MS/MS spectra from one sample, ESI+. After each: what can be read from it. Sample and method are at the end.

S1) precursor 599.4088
strong (>30%): 501.4403 [C32H57N2O2+ (H2O4S lost)]
medium (5-30%): 519.4459 100.0751 [C5H10NO+] 84.0804 [C5H10N+] 173.1317 [C13H17+] 229.1218 [C15H17O2+] 159.1155 [C12H15+] 207.1003 [C12H15O3+]
weak (<5%): 483.4290 149.0960 [C10H13O+] 157.1029 184.0724 236.9467
Assignment: C32H59N2O6S+; most likely C32H58N2O6S as [M+H]+. No structure assigned. Confidence 0.78. Retention time: 401 s.
Possible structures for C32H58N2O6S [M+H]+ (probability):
  CC(=O)NCCCNC1CCC2(C)C(C1)CC(O)C1C2CCC2(C)C(C(C)CCC(OS(=O)(=O)O)C(C)C)CCC12 (in silico): 14%
  not listed: 86%

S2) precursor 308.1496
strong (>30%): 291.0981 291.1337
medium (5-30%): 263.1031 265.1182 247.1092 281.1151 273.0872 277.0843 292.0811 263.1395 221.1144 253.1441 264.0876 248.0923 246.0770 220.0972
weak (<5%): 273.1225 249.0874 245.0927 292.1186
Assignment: Likely metal adduct ion. Confidence 0.72. Retention time: 91 s.

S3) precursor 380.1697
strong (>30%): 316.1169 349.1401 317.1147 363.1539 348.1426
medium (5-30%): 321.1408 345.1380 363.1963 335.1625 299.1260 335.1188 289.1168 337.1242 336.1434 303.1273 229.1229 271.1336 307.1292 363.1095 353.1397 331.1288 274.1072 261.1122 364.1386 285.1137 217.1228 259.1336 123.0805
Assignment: Mass differences fit CH4O to 348.1426. Low-mass fragments fit 123.0805 C8H11O+. Retention time: 237 s.

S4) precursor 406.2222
strong (>30%): 406.2214 [precursor] 362.2314 [C21H32NO4+ (CO2 lost)]
weak (<5%): 388.1393 388.1685 360.1381
Assignment: Tentative composition C22H32NO6+. Confidence 0.72. Retention time: 225 s.

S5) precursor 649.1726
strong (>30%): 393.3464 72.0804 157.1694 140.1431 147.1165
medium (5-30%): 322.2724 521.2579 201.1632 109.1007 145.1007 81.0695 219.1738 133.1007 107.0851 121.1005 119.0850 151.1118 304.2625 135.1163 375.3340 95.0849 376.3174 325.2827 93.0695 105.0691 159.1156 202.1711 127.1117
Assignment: Low-mass fragments fit 159.1156 C12H15+, 157.1694 C9H21N2+, 147.1165 C11H15+, 145.1007 C11H13+, 140.1431 C9H18N+, 135.1163 C10H15+, 133.1007 C10H13+, 127.1117 C8H15O+, 121.1005 C9H13+, 119.0850 C9H11+, 109.1007 C8H13+, 107.0851 C8H11+, 105.0691 C8H9+, 95.0849 C7H11+, 93.0695 C7H9+, 81.0695 C6H9+, 72.0804 C4H10N+. Retention time: 336 s.

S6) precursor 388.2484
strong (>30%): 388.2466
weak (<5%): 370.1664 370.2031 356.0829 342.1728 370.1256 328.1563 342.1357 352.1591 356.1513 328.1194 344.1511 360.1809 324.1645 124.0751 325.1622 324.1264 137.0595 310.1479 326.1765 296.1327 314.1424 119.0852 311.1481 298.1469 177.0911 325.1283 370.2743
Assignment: Low-mass fragments fit 137.0595 C8H9O2+, 124.0751 C7H10NO+, 119.0852 C9H11+. Retention time: 312 s.

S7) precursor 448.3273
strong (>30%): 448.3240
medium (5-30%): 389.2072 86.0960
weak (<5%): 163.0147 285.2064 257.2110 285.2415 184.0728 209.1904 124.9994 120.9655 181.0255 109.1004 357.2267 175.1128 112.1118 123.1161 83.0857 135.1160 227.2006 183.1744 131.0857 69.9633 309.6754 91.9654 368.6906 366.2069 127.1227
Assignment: Low-mass fragments fit 135.1160 C10H15+, 123.1161 C9H15+, 112.1118 C7H14N+, 109.1004 C8H13+, 86.0960 C5H12N+, 83.0857 C6H11+. Retention time: 502 s.

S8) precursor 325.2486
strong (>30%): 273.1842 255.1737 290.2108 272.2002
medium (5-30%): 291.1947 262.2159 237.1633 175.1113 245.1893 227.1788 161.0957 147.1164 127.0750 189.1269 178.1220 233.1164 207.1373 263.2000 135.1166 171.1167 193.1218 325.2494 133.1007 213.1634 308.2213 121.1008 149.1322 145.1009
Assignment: Tentative composition C18H33N2O3+. Another ion of the same compound would help confirm this. Much of the strong signal is not assigned to this ion. Retention time: 363 s.

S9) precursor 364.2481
strong (>30%): 364.2472 [precursor]
medium (5-30%): 263.1270 [C15H19O4+ (C6H15N lost)] 235.1322 [C14H19O3+ (C7H15NO lost)] 346.1650
weak (<5%): 140.1432 [C9H18N+] 346.2009 245.1165 318.1715 346.1288 332.1498 328.1553 207.1009 [C12H15O3+ (C9H19NO lost)] 318.1361
Assignment: Tentative composition C21H34NO4+. Confidence 0.77. Retention time: 310 s.

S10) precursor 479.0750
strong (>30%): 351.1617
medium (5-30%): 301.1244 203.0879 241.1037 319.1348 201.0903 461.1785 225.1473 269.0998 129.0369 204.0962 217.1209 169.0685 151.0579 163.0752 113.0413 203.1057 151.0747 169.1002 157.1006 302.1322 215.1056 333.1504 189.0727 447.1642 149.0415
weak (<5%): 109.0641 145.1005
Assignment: Low-mass fragments fit 169.1002 C13H13+, 157.1006 C12H13+. Retention time: 313 s.

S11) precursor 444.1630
strong (>30%): 263.0878 [C10H11N6O3+ (C9H11NO3 lost)] 152.0562 [C5H6N5O+] 202.0853 [C12H12NO2+] 248.0913
medium (5-30%): 246.0610 [C10H8N5O3+ (C9H14N2O3 lost)] 426.1438 182.0805 [C9H12NO3+] 136.0750 [C8H10NO+] 155.0690 [C8H11O3+] 236.0760 [C9H10N5O3+] 247.1063 [C13H15N2O3+ (C6H7N5O3 lost)] 173.0795 [C8H13O4+] 218.0666 [C9H8N5O2+] 165.0533 [C9H9O3+] 345.0934 [C14H13N6O5+ (C5H9NO lost)] 363.1049 408.1244 366.1182 [C18H16N5O4+ (CH6N2O2 lost)] 141.0536 [C7H9O3+] 275.1020 351.1216 391.0980 335.1103 348.1063
weak (<5%): 122.1205 344.1158 390.1172 102.0542 [C4H8NO2+]
Assignment: C19H22N7O6+; most likely C19H21N7O6 as [M+H]+. No structure assigned. Class: Carboxylic acids and derivatives. Confidence 0.80. Retention time: 120 s.

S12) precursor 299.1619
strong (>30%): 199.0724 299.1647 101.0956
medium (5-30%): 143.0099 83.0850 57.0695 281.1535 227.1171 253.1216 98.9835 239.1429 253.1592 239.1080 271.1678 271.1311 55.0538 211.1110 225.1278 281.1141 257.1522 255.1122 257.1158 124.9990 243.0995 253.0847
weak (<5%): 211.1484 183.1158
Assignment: Tentative formulas, best first: C12H28O6P+ (score 0.88, explains 48%). Top candidate: [M+H]+ of C12H27O6P. Under C12H28O6P+: peaks explained: 199.0724 C6H16O5P+, 143.0099 C2H8O5P+, 124.9990 C2H6O4P+, 101.0956 C6H13O+, 98.9835 H4O4P+, 83.0850 C6H11+, 57.0695 C4H9+, 55.0538 C4H7+. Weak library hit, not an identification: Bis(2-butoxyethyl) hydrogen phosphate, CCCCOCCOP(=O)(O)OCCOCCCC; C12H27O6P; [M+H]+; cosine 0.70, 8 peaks. Retention time: 343 s.

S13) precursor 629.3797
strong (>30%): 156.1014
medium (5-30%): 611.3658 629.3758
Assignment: Mass differences fit H2O to 611.3658. Low-mass fragments fit 156.1014 C8H14NO2+. Retention time: 422 s.

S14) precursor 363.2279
strong (>30%): 363.2276 [precursor]
medium (5-30%): 319.2004 [C18H27N2O3+ (C2H4O lost)] 320.2039 105.0693 [C8H9+] 345.2155 [C20H29N2O3+ (H2O lost)]
weak (<5%): 346.1295 246.1854 229.1579 [C16H21O+ (C4H10N2O3 lost)] 118.0493 [C4H8NO3+] 119.0849 [C9H11+] 346.1653 109.1005 [C8H13+] 245.1523 [C16H21O2+ (C4H10N2O2 lost)] 346.2180 230.1621 304.1148 95.0852 [C7H11+] 318.1315 332.1090 247.1877 211.1472 [C16H19+ (C4H12N2O4 lost)] 345.1436
Assignment: Tentative composition C20H31N2O4+. Confidence 0.58. Retention time: 213 s.

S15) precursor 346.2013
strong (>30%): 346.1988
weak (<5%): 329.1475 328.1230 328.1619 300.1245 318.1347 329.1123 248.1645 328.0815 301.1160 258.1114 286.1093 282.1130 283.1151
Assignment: Tentative composition C20H28NO4+. Another ion of the same compound would help confirm this. Retention time: 187 s.

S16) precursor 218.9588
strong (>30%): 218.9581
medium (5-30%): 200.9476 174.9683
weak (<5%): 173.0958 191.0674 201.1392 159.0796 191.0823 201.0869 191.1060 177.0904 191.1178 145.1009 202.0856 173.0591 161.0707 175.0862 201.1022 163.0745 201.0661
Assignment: Mass differences fit H2O to 200.9476, CO2 to 174.9683. Retention time: 169 s.

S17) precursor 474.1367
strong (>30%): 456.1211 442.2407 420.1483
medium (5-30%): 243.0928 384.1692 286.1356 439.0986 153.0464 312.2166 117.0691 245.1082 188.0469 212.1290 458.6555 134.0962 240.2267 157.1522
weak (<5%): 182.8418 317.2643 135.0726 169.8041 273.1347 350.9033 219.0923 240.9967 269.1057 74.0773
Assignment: Mass differences fit H2O + NH3 to 439.0986. Low-mass fragments fit 134.0962 C9H12N+, 117.0691 C9H9+. Retention time: 343 s.

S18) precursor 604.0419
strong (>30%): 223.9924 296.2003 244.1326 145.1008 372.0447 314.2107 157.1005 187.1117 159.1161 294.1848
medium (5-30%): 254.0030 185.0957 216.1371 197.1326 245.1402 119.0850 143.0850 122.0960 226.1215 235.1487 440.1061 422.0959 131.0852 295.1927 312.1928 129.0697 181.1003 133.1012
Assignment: Low-mass fragments fit 159.1161 C12H15+, 157.1005 C12H13+, 145.1008 C11H13+, 143.0850 C11H11+, 133.1012 C10H13+, 131.0852 C10H11+, 129.0697 C10H9+, 122.0960 C8H12N+, 119.0850 C9H11+. Retention time: 344 s.

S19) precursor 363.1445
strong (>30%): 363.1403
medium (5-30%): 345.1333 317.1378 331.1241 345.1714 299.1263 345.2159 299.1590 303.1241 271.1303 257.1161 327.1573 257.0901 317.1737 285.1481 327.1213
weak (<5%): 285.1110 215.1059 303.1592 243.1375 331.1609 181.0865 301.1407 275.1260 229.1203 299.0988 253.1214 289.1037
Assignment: Mass differences fit H2O to 345.1333, 2 H2O to 327.1213, CH2O2 to 317.1378, CH2O2 + H2O to 299.1263. Retention time: 286 s.

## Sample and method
Source given for the study: environmental samples
Mass spectrometer: LTQ Orbitrap Elite
This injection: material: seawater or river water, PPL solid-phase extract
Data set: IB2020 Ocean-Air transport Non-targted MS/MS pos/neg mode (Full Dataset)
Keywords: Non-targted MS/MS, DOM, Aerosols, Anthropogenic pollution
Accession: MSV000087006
